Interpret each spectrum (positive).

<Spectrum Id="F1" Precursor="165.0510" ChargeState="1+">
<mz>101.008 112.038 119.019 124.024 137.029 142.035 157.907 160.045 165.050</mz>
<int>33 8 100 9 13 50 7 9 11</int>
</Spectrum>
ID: Reads as magnesium adduct ion (MgC6H9N2O2+). Retention time: 6.2 min.

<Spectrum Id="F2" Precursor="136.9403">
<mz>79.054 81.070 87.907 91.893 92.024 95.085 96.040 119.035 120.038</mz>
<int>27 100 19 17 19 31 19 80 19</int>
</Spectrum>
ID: Not annotated. Retention time: 1.7 min.

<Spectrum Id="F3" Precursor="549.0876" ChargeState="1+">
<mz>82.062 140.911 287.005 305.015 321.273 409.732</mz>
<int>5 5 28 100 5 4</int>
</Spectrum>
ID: Ranked ion formulas (unconfirmed): C16H27N2O15P2+ (64% of fragment height). Retention time: 1.6 min.

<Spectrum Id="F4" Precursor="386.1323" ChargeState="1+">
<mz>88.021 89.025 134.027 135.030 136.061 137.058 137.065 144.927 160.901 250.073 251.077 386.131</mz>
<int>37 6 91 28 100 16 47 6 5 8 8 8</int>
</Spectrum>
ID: [M+H]+ of C14H20N6O5S, probably S-adenosylhomocysteine, Nc1ncnc2c1ncn2C1OC(CSCCC(N)C(=O)O)C(O)C1O. Class: 5'-deoxyribonucleosides. The selected precursor is its M+1 isotope peak. Retention time: 6.6 min.

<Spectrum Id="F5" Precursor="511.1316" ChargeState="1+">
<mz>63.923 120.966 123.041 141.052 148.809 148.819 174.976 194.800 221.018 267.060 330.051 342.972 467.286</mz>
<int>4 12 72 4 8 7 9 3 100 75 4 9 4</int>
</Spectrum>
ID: [2M+Na]+ of C7H17O7P; a weak lead is Glyceraldehyde 3-phosphate diethyl acetal, CCOC(OCC)C(O)COP(=O)(O)O or something close to it. Class: Organic phosphoric acids and derivatives. This ion alone may not settle the call. Retention time: 1.5 min.

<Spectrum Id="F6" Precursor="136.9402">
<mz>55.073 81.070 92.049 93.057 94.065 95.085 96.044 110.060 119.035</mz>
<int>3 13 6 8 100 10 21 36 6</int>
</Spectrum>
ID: No annotation. Retention time: 4.3 min.

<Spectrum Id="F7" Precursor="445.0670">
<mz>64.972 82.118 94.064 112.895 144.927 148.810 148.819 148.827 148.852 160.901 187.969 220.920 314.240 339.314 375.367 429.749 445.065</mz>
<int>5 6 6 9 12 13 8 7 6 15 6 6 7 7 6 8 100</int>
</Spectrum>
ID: Reads as inorganic or metal-containing ion. Retention time: 6.6 min.

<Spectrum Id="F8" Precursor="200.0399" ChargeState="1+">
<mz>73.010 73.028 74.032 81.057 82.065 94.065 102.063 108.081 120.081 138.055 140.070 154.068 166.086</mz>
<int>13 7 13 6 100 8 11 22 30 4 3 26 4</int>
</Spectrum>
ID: Neutral losses: H3PO4 to 102.063. Retention time: 1.6 min.

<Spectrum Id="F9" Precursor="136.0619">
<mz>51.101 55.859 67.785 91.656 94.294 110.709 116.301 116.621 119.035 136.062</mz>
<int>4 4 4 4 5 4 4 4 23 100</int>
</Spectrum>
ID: Ion formula C5H6N5+; adduct and structure open. This scan alone may not settle the call. Retention time: 3.1 min.

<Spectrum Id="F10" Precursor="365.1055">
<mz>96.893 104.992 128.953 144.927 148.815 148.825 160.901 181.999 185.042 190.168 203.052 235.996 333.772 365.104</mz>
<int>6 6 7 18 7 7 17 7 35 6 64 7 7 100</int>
<ann>"" "" "" "" "" "" "" "" "C6H10NaO5+" "" "C6H12NaO6+" "" "" "C12H22NaO11+ (precursor)"</ann>
</Spectrum>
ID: Ion C12H22NaO11+, likely [M+Na]+ of C12H22O11; structure open. Retention time: 5.9 min.

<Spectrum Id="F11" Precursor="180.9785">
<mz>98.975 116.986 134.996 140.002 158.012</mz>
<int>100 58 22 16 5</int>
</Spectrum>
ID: Reads as inorganic or metal-containing ion. Retention time: 4.4 min.

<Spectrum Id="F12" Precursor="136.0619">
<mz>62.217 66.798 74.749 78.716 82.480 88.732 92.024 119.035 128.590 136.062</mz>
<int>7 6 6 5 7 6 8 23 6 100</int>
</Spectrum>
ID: Ion formula C5H6N5+; adduct and structure open. Retention time: 5.6 min.

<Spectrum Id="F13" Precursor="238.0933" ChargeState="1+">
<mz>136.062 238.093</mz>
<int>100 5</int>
<ann>"C5H6N5+" "C9H12N5O3+ (precursor)"</ann>
</Spectrum>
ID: Ion C9H12N5O3+, likely [M+H]+ of C9H11N5O3; structure open. Retention time: 1.6 min.
Candidates for C9H11N5O3 [M+H]+, with the chance of each: Nc1ncc2ncn(CC(CO)C(=O)O)c2n1 (in silico), p=0.07 | 9-erythrofuranosyladenine, Nc1ncnc2c1ncn2C1OCC(O)C1O, p=0.05 | something else, p=0.88

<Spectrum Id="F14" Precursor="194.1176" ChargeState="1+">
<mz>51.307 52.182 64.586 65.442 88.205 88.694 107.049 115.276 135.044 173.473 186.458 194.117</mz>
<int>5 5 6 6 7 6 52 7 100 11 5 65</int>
<ann>"" "" "" "" "" "" "C7H7O+ loss of C4H9NO" "" "C8H7O2+ loss of C3H9N" "" "" "C11H16NO2+ (precursor)"</ann>
</Spectrum>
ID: Ion formula C11H16NO2+; adduct and structure open. Retention time: 6.0 min.

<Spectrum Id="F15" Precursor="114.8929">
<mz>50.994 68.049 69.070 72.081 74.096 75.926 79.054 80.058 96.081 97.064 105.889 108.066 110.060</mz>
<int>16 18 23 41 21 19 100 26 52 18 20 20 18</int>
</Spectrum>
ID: No confident match or formula. Retention time: 2.1 min.

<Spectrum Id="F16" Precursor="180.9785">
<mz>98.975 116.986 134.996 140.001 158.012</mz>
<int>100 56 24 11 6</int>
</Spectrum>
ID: Reads as inorganic or metal-containing ion. Retention time: 5.9 min.

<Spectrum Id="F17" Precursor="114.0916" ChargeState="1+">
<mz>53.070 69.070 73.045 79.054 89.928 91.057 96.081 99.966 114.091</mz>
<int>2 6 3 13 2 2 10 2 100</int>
<ann>"" "C5H9+ loss of CH3NO" "" "C6H7+ loss of H2O + NH3" "" "" "C6H10N+ loss of H2O" "" "C6H12NO+ (precursor)"</ann>
</Spectrum>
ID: [M+H]+ of C6H11NO; a weak lead is Caprolactam, OC1=NCCCCC1 or something close to it. Retention time: 6.2 min.
Candidates for C6H11NO [M+H]+, with the chance of each: Caprolactam, OC1=NCCCCC1, p=0.30 | 2-iminocyclohexan-1-ol, N=C1CCCCC1O, p=0.06 | 4-aminocyclohex-3-en-1-ol, NC1=CCC(O)CC1, p=0.05 | Cyclohexanone oxime, ON=C1CCCCC1, p=0.05 | something else, p=0.54

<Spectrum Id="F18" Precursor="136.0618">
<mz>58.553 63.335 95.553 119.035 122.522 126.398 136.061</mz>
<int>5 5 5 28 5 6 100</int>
<ann>"" "" "" "C5H3N4+ loss of NH3" "" "" "C5H6N5+ (precursor)"</ann>
</Spectrum>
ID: Ion formula C5H6N5+; adduct and structure open. This scan alone may not settle the call. Retention time: 4.7 min.

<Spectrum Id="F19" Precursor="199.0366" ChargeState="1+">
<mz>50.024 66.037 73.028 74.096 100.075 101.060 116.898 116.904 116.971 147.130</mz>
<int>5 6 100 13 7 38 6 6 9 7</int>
<ann>"" "" "C3H5O2+" "" "" "C5H9O2+ loss of H3PO4" "" "" "" ""</ann>
</Spectrum>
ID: Ion formula C5H12O6P+; adduct and structure open. This scan alone may not settle the call. Retention time: 2.0 min.
Candidates for C5H11O6P [M+H]+, with the chance of each: (2-ethoxy-3-oxopropyl) dihydrogen phosphate, CCOC(C=O)COP(=O)(O)O, p=0.08 | methyl 3-phosphonooxybutanoate, COC(=O)CC(C)OP(=O)(O)O, p=0.04 | CCOCC(=O)COP(=O)(O)O (in silico), p=0.03 | something else, p=0.85

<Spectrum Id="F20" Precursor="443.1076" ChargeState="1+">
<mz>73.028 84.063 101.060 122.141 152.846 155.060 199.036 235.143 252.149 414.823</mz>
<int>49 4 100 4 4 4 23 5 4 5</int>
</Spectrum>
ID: By mass alone: 101.060 C5H9O2+, 73.028 C3H5O2+. Retention time: 1.5 min.

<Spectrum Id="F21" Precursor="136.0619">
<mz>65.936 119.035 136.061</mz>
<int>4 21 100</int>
<ann>"" "C5H3N4+ loss of NH3" "C5H6N5+ (precursor)"</ann>
</Spectrum>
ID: Ion formula C5H6N5+; adduct and structure open. This scan alone may not settle the call. Retention time: 4.1 min.

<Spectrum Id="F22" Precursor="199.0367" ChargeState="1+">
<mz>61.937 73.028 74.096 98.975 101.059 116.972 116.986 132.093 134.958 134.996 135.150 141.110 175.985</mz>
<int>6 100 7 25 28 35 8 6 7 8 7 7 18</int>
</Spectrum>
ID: Neutral losses: H3PO4 to 101.059. By mass alone: 101.059 C5H9O2+, 73.028 C3H5O2+. Retention time: 5.6 min.

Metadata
Acquired on: Thermo Fusion
Method: positive ion mode
Run type: standard
Material: metabolite standards
Data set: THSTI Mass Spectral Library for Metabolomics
